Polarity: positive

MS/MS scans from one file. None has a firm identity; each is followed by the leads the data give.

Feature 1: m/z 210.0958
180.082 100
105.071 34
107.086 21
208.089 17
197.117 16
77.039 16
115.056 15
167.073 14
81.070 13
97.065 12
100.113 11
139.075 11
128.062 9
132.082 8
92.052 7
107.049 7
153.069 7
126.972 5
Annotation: By mass alone: 132.082 C9H10N+, 107.086 C8H11+, 105.071 C8H9+, 97.065 C6H9O+, 81.070 C6H9+, 77.039 C6H5+.

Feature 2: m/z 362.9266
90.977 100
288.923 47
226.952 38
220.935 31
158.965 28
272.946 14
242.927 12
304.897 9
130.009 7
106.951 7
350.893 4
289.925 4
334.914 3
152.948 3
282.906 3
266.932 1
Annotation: Likely inorganic or metal-containing ion.

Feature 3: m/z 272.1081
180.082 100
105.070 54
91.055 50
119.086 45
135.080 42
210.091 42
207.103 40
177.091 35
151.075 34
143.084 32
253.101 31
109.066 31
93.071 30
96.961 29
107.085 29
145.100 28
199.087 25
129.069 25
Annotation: By mass alone: 119.086 C9H11+, 109.066 C7H9O+, 107.085 C8H11+, 105.070 C8H9+, 93.071 C7H9+, 91.055 C7H7+. Often a marker: 91.055 (benzyl or tropylium); isomers are possible. Formula candidates: C16H15FNO2+ (63% of fragment height).

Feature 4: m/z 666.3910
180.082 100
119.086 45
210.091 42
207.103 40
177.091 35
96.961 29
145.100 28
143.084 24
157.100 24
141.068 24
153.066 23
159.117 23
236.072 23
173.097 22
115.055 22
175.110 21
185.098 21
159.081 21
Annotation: By mass alone: 159.117 C12H15+, 119.086 C9H11+, 115.055 C9H7+.

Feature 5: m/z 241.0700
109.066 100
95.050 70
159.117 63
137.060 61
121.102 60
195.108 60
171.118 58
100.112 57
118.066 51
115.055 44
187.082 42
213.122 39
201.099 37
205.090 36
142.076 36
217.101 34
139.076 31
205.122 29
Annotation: By mass alone: 118.066 C8H8N+, 115.055 C9H7+, 109.066 C7H9O+, 95.050 C6H7O+.

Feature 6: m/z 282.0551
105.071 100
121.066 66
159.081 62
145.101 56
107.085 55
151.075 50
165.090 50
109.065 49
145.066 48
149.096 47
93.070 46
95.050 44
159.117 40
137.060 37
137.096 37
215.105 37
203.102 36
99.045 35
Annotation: By mass alone: 121.066 C8H9O+, 105.071 C8H9+, 99.045 C5H7O2+, 95.050 C6H7O+, 93.070 C7H9+.

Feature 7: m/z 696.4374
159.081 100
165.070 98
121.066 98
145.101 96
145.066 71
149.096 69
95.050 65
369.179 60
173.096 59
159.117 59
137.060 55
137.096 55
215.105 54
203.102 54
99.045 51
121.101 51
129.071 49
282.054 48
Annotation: By mass alone: 159.117 C12H15+, 145.101 C11H13+, 129.071 C10H9+, 121.101 C9H13+, 121.066 C8H9O+, 99.045 C5H7O2+, 95.050 C6H7O+.

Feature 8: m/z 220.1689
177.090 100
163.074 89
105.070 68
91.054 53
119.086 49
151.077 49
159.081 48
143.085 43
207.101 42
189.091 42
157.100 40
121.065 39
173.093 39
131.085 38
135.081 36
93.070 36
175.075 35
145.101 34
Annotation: By mass alone: 145.101 C11H13+, 131.085 C10H11+, 119.086 C9H11+, 105.070 C8H9+, 93.070 C7H9+, 91.054 C7H7+. Often a marker: 91.054 (benzyl or tropylium); isomers are possible.

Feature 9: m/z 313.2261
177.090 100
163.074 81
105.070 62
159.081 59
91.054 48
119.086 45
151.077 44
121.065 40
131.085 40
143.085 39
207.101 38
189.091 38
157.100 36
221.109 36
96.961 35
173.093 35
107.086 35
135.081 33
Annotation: By mass alone: 131.085 C10H11+, 119.086 C9H11+, 107.086 C8H11+, 105.070 C8H9+, 91.054 C7H7+. Often a marker: 91.054 (benzyl or tropylium); isomers are possible.

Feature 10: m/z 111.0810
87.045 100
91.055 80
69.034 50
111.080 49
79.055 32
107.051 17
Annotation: Ion C7H11O+, likely [M+H]+ of C7H10O; structure open.

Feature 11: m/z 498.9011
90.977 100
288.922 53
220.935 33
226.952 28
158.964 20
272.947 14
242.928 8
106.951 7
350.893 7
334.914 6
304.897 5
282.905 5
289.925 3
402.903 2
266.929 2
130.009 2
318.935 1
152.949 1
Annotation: Likely inorganic or metal-containing ion.

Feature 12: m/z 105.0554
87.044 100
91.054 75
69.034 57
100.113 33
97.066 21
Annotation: Ion formula probably C4H9O3+.
Peak formulas, by exact mass: 69.034 C4H5O+; 87.044 C4H7O2+
Structure candidates for C4H8O3 [M+H]+, most likely first: 4-Hydroxybutyric acid, O=C(O)CCCO 24%; not listed 76%

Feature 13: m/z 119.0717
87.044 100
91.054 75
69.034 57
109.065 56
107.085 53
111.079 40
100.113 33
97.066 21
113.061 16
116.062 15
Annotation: By mass alone: 91.054 C7H7+, 87.044 C4H7O2+. Often a marker: 91.054 (benzyl or tropylium); isomers are possible.

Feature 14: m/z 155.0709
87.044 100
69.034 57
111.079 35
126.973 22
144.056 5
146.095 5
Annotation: Ion C8H11O3+, likely [M+H]+ of C8H10O3; structure open.
Peak formulas, by exact mass: 69.034 C4H5O+; 87.044 C4H7O2+
Structure candidates for C8H10O3 [M+H]+, most likely first: Methacrylic anhydride, C=C(C)C(=O)OC(=O)C(=C)C 27%; [(E)-but-2-enoyl] (E)-but-2-enoate, CC=CC(=O)OC(=O)C=CC 12%; 2-(2,5-dihydrofuran-2-yloxy)-2,5-dihydrofuran, C1=CC(OC2C=CCO2)OC1 6%; not listed 55%

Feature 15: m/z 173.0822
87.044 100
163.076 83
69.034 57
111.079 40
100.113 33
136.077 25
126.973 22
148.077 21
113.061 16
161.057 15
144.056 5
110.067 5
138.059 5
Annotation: The ion at 87.044 would be the monomer if this is a proton-bound dimer. Neutral losses: C2H4O2 to 113.061. By mass alone: 136.077 C8H10NO+, 87.044 C4H7O2+, 69.034 C4H5O+. Often a marker: 136.077 (tyrosine immonium); isomers are possible.
